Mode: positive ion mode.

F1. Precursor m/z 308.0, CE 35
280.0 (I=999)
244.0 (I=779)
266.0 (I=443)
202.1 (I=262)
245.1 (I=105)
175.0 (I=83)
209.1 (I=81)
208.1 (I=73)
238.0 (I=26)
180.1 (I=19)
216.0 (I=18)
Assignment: Reads as inorganic or metal-containing ion. This scan alone may not settle the call. Estimated probability 0.78. Retention 1.2 min.

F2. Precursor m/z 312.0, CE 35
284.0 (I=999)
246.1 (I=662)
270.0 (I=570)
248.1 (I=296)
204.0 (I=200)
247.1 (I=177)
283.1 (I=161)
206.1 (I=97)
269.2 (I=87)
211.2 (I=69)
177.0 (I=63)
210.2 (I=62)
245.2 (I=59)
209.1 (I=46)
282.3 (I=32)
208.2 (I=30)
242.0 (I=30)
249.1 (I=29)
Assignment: Reads as inorganic or metal-containing ion. This scan alone may not settle the call. Estimated probability 0.78. Retention 1.2 min.

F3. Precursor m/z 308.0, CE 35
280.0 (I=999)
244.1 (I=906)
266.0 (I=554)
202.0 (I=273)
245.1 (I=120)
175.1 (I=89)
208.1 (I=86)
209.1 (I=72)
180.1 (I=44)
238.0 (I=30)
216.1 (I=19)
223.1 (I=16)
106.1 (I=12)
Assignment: Reads as inorganic or metal-containing ion. This scan alone may not settle the call. Estimated probability 0.78. Retention 1.3 min.

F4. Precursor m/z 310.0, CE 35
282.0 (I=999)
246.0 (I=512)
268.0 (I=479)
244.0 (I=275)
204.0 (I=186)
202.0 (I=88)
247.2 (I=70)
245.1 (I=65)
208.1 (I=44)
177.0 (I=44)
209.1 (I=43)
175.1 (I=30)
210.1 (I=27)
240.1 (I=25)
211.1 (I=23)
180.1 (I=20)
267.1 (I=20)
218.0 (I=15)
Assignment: Reads as inorganic or metal-containing ion. This scan alone may not settle the call. Estimated probability 0.78. Retention 1.3 min.

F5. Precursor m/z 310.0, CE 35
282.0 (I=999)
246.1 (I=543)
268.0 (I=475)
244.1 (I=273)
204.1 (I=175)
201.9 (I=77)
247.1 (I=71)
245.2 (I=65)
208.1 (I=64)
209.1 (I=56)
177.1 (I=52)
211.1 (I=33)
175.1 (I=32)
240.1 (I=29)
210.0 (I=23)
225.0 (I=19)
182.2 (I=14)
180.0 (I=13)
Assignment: Reads as inorganic or metal-containing ion. This scan alone may not settle the call. Estimated probability 0.78. Retention 1.2 min.

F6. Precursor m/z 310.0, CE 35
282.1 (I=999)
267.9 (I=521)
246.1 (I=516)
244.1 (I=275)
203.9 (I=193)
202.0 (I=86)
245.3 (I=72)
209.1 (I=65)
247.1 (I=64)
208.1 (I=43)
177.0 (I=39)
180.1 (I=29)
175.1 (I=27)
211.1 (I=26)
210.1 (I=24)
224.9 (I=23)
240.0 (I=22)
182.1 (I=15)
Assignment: Reads as inorganic or metal-containing ion. This scan alone may not settle the call. Estimated probability 0.78. Retention 1.2 min.

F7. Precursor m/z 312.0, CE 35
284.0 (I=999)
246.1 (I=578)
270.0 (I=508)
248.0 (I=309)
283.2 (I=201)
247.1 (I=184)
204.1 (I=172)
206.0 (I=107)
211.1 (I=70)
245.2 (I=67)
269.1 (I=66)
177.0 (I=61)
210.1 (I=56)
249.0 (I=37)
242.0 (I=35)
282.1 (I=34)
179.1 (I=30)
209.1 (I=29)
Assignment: Reads as inorganic or metal-containing ion. This scan alone may not settle the call. Estimated probability 0.78. Retention 1.2 min.

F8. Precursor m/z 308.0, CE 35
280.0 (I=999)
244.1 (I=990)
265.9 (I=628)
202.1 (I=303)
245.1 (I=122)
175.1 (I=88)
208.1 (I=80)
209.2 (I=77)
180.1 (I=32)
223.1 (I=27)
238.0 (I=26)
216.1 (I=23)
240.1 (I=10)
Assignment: Reads as inorganic or metal-containing ion. This scan alone may not settle the call. Estimated probability 0.78. Retention 1.2 min.

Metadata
Organism listed for the study: Brassica oleracea var. capitata
Instrument: LTQ-FT (Thermo Fisher Scientific)
Sample metadata: tissue: leaf; organism: Brassica oleracea var. capitata; cultivar: Kinkei201gou
Dataset: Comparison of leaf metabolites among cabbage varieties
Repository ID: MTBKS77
